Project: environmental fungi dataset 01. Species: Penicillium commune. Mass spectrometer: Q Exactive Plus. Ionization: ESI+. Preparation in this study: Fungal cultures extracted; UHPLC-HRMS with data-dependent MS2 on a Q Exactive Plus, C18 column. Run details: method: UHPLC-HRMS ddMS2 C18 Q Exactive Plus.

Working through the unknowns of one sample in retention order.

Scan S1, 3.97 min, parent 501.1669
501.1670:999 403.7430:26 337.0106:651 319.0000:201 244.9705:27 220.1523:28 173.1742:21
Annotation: Formula: undetermined. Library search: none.

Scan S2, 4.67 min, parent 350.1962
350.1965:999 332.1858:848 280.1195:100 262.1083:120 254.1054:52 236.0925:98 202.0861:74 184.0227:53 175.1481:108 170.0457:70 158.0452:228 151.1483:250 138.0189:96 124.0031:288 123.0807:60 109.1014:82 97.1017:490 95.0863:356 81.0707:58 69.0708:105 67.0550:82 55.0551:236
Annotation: Small ions: 158.0452 C6H8NO4+, 151.1483 C11H19+, 123.0807 C8H11O+, 109.1014 C8H13+, 97.1017 C7H13+. Formula: undetermined. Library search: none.

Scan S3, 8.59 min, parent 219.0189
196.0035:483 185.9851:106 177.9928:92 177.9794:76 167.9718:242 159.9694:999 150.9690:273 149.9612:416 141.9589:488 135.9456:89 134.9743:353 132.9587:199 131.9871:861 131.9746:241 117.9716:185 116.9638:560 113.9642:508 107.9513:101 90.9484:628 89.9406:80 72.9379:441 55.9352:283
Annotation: Likely inorganic or metal-containing ion. (p = 0.80)
